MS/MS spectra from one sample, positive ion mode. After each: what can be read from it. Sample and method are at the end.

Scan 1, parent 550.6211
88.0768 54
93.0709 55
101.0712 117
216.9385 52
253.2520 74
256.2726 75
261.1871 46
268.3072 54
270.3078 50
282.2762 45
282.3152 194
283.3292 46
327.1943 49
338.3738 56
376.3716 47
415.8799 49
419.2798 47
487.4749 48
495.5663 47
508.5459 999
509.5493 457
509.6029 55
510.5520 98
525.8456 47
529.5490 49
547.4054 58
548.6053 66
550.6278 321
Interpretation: Fragments with one fitting formula: 101.0712 C4H9N2O+, 93.0709 C7H9+, 88.0768 C4H10NO+. Formula: undetermined. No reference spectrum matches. Eluted at 12.4 min.

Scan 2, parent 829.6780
137.1719 90
164.9360 82
184.0726 999
185.1634 77 C10H21N2O+
201.9409 91
208.0085 90
264.2738 123
264.9982 77
265.2733 102
277.2323 118
284.8910 85
322.1367 101
348.2519 93 C21H34NO3+
425.1329 104
473.9639 88
493.2986 94
505.1305 99
531.9990 102
547.1906 78
569.0268 93
616.6039 102 C41H78NO2+
634.5221 98
648.4784 107
652.6512 112
673.3858 78
733.3572 99
811.7117 90
829.6741 96 precursor
Interpretation: Best ion formula, uncertain: C47H94N2O7P+. (p = 0.64). Eluted at 7.3 min.

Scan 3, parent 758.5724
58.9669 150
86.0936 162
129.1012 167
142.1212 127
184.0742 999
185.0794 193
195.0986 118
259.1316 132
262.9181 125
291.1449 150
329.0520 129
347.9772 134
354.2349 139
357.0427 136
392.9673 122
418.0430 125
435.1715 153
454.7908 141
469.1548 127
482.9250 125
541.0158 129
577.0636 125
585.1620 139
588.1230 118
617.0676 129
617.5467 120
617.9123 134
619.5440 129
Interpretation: Best ion formula, uncertain: C42H81NO8P+. Eluted at 5.8 min.

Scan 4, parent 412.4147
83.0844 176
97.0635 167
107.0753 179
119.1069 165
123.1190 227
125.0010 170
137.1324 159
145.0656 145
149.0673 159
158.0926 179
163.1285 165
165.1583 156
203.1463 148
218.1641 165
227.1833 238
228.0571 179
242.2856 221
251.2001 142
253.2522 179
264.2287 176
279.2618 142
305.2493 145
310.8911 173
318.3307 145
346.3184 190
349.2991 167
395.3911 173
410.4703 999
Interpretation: Best ion formula, uncertain: C26H54NO2+. Some main peaks are unassigned, so the spectrum may be mixed. Eluted at 10.2 min.

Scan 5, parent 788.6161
115.0846 85
124.0894 111
129.1037 72
177.1694 73
178.0542 73
184.0751 999
185.0716 85
186.0818 84
195.0075 108
205.0806 99
263.2412 76
265.2576 77
284.8810 73
293.2252 91
334.1495 72
341.3023 73 C21H41O3+
352.3078 83
394.2576 73 C22H36NO5+
420.8164 81
421.2733 99
424.8222 80
443.2002 81
524.4707 84
605.5479 254 C39H73O4+
606.5521 236
646.6382 75
785.5914 72
786.6064 90
Interpretation: Probably PC 36:1, C44H86NO8P, as [M+H]+. (p = 0.74). Eluted at 7.1 min.

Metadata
Instrument: maXis
Sample metadata: run type: blank
Title: Bicarbonate and Pseudomonas 3D
Keywords: 3D Microbial culture
